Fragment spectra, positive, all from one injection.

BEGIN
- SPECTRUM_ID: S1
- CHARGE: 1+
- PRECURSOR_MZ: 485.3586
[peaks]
87.064 6%;
102.092 88% C5H12NO+;
123.118 6% C9H15+;
184.172 53%;
213.189 5%;
302.199 7%;
303.203 6%;
385.274 5% C25H37O3+ (loss of CH12N2O3);
485.358 100% C26H49N2O6+ precursor
END
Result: Tentatively CC1(C)CC(OC(=O)CCC(=O)OC2CC(C)(C)N(CCO)C(C)(C)C2)CC(C)(C)N1CCO (C26H48N2O6, [M+H]+). A better scan would help confirm this. Confidence 0.67. Observed at 1.1 min.
Structure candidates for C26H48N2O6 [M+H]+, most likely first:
- CC1(C)CC(OC(=O)CCC(=O)OC2CC(C)(C)N(CCO)C(C)(C)C2)CC(C)(C)N1CCO (67%)
- CCON1C(C)(C)CC(OC(=O)CCC(=O)OC2CC(C)(C)N(OCC)C(C)(C)C2)CC1(C)C (4%)
- something else (29%)

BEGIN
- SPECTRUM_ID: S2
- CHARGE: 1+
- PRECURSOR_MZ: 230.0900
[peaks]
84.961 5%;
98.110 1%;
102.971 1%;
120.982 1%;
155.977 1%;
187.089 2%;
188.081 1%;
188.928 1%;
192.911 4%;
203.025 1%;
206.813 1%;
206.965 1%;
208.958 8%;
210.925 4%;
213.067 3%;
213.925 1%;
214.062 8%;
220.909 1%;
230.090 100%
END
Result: Ion formula probably C10H13N3NaO2+. This ion alone may not settle the call. Observed at 1.2 min.

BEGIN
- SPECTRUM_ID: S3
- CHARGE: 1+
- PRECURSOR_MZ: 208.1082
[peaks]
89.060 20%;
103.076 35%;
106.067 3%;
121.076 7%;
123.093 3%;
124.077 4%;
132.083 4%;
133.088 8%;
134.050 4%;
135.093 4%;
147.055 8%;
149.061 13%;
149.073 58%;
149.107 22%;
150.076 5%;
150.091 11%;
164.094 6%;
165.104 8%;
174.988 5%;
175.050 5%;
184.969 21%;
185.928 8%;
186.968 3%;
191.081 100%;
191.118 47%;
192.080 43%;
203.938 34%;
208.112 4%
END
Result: Ion formula probably C10H14N3O2+. Some main peaks are unassigned, so the spectrum may be mixed. Observed at 1.2 min.

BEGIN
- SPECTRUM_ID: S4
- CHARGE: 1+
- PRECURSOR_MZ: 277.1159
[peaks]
77.017 1%;
80.949 1%;
84.961 2%;
88.076 39% C4H10NO+ (loss of C8H8NNaO3);
122.854 1%;
149.025 13%;
149.073 2%;
192.076 8%;
197.893 1%;
213.926 7%;
215.905 2%;
231.935 2%;
235.172 3%;
237.912 2%;
250.054 6%;
253.883 3%;
254.914 6%;
255.878 1%;
255.916 1%;
267.885 4%;
272.925 6%;
277.116 100% C12H18N2NaO4+ precursor
END
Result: Tentatively Cc1ccc(NC(=O)OCCOCCO)cc1N or a related isomer (C12H18N2O4, [M+Na]+). Likely class: Benzene and substituted derivatives. This ion alone may not settle the call. Confidence 0.50. Observed at 1.2 min.

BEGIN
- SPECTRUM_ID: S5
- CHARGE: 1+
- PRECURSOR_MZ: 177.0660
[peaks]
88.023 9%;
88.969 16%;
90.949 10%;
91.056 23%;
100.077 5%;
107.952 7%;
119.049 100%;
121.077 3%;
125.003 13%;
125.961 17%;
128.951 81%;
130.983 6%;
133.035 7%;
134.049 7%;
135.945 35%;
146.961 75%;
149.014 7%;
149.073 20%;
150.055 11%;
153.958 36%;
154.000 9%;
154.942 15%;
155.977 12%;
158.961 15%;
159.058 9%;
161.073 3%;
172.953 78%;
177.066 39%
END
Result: Ion formula probably C9H9N2O2+. The call may need more than this one scan. Some main peaks are unassigned, so the spectrum may be mixed. Observed at 1.2 min.

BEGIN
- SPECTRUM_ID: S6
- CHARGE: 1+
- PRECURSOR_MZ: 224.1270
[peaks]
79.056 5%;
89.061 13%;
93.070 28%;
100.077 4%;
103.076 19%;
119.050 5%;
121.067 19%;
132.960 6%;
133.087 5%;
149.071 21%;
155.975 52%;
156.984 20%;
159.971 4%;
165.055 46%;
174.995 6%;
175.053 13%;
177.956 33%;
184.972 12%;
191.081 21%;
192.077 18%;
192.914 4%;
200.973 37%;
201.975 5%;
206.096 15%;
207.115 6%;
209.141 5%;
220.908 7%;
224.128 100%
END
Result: Ion formula probably C12H18NO3+. A better scan would help confirm this. Observed at 1.2 min.

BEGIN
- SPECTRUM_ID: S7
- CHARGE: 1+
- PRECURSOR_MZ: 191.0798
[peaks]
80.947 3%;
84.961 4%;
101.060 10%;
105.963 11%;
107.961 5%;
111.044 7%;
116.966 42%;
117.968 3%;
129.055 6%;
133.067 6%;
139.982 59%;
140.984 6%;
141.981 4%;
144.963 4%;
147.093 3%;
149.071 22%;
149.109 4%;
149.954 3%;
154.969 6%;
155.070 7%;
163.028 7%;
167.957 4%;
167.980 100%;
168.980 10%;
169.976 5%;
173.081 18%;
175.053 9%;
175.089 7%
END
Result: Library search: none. No confident formula. By mass alone: 129.055 C6H9O3+, 111.044 C6H7O2+, 101.060 C5H9O2+. Observed at 1.2 min.

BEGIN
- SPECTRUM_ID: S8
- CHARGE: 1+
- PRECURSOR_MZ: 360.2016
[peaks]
81.071 3%;
102.092 100% C5H12NO+;
123.117 23% C9H15+;
127.943 3%;
140.070 4% C7H10NO2+;
271.171 3%;
291.838 3%;
356.880 5%;
360.202 50% C17H30NO7+ precursor
END
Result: Likely formula C17H29NO7 ([M+H]+, ion C17H30NO7+). Confidence 0.90. Observed at 1.3 min.
Structure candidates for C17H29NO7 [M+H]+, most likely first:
- CC1(C)CC(OC(=O)CC(CC(=O)O)C(=O)O)CC(C)(C)N1CCO (in silico) (13%)
- something else (87%)

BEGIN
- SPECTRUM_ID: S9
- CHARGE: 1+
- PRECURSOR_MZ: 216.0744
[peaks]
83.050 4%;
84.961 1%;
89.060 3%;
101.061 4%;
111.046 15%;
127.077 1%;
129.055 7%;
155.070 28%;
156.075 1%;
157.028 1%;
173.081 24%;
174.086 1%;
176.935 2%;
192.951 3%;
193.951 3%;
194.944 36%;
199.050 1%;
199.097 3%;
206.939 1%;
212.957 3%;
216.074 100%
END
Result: Ion formula C9H11N3NaO2+; adduct and structure open. This ion alone may not settle the call. Observed at 1.3 min.

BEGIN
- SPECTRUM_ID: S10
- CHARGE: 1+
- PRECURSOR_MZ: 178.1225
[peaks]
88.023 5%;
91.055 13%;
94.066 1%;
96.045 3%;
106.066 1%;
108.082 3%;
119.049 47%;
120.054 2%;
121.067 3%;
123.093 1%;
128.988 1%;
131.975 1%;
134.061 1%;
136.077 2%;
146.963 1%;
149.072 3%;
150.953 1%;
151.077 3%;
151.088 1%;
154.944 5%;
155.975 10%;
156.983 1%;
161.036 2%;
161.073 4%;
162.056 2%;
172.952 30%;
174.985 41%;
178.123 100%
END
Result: Ion formula C11H16NO+; adduct and structure open. Observed at 1.3 min.

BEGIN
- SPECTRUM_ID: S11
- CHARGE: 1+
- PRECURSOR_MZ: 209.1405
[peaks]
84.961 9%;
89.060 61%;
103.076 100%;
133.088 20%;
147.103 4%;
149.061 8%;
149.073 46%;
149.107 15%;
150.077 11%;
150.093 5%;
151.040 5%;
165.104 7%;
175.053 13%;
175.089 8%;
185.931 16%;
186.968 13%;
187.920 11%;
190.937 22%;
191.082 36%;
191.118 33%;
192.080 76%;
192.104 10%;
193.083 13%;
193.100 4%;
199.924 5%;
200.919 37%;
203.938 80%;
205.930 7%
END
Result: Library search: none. No confident formula. By mass alone: 149.107 C9H13N2+, 103.076 C5H11O2+, 89.060 C4H9O2+. Often a marker: 89.060 (polyethylene glycol unit); isomers are possible. Observed at 1.3 min.

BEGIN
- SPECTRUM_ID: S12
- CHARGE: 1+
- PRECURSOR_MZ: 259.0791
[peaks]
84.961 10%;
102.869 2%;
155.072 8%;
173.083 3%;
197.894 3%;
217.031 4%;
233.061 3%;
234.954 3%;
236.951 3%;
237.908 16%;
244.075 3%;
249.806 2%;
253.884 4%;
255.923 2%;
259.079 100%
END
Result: Ion formula probably C9H16NaO7+. This ion alone may not settle the call. Observed at 1.3 min.

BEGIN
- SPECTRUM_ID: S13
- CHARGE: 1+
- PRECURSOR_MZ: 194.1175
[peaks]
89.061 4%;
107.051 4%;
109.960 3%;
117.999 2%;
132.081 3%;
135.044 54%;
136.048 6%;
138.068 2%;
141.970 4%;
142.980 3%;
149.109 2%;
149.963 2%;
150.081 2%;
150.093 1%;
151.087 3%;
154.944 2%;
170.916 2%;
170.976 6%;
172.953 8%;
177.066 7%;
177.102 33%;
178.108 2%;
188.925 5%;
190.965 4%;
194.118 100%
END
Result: Ion formula C11H16NO2+; adduct and structure open. Observed at 1.3 min.

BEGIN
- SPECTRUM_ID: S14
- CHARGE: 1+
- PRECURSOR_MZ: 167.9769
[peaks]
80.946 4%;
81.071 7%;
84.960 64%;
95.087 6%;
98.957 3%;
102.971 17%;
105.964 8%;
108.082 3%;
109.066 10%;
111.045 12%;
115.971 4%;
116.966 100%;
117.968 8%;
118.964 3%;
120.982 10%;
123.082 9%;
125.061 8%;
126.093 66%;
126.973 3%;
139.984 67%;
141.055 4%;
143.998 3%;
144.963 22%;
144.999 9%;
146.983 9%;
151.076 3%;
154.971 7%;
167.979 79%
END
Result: Likely inorganic or metal-containing ion. Confidence 0.80. Observed at 1.3 min.

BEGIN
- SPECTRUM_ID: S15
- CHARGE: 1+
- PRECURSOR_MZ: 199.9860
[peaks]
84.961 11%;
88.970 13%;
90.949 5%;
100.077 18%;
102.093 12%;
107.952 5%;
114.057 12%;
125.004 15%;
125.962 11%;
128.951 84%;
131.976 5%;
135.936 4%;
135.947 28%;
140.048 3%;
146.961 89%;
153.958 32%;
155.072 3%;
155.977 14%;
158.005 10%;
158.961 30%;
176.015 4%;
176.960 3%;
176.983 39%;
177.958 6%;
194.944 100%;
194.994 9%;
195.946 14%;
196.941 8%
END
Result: Likely inorganic or metal-containing ion. Confidence 0.80. Observed at 1.3 min.

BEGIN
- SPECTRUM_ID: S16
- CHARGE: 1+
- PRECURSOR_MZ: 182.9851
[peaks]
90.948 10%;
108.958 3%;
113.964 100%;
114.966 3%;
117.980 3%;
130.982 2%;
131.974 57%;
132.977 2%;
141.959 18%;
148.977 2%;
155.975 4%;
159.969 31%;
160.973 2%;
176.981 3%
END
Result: Likely inorganic or metal-containing ion. Confidence 0.80. Observed at 1.4 min.

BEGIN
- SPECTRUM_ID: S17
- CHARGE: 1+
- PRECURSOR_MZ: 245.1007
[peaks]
90.949 1%;
111.046 1%;
114.093 1% C6H12NO+ (loss of C4H2N3NaO);
124.088 2%;
149.072 1% C8H9N2O+ (loss of C2H5N2NaO);
155.071 1%;
156.996 1%;
175.008 3%;
187.097 1%;
188.082 1% C10H10N3O+ (loss of H4NNaO);
203.026 2%;
214.059 14% C9H9N3NaO2+ (loss of CH5N);
215.064 2%;
218.998 1%;
221.035 1%;
221.908 1%;
228.078 3%;
228.916 1%;
245.100 100% C10H14N4NaO2+ precursor
END
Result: Ion formula probably C10H14N4NaO2+. Confidence 0.55. Observed at 1.4 min.

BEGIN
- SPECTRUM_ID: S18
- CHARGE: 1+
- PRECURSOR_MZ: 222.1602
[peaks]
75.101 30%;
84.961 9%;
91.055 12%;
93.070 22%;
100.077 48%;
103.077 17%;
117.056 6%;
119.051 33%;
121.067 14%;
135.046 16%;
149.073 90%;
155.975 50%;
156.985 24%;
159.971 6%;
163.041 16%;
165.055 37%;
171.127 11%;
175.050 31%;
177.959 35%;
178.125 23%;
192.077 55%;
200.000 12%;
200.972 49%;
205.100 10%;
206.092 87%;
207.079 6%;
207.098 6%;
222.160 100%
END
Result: Ion formula C12H20N3O+; adduct and structure open. A better scan would help confirm this. Some main peaks are unassigned, so the spectrum may be mixed. Observed at 1.4 min.

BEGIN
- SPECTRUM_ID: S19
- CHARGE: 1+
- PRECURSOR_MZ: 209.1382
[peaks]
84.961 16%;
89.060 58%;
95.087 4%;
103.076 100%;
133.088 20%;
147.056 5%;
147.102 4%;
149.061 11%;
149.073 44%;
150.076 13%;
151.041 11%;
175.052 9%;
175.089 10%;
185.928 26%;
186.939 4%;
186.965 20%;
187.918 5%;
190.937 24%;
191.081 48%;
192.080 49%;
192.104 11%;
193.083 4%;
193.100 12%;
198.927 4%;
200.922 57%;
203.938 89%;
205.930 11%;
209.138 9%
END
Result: Tentatively COCCOCCOCCOCCO or a related isomer (C9H20O5, [M+H]+). Some main peaks are unassigned, so the spectrum may be mixed. Observed at 1.4 min.

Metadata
Organism: Homo sapiens
Mass spectrometer: Q Exactive
Preparation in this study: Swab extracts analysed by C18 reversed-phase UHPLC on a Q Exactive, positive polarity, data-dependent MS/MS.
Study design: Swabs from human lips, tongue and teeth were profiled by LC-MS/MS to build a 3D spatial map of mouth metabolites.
Material: mouth swab
Method: C18 RP-UHPLC, Q Exactive, positive mode
Project: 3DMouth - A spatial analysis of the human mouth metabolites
Keywords: Human, Swab, Mouth, Teeth
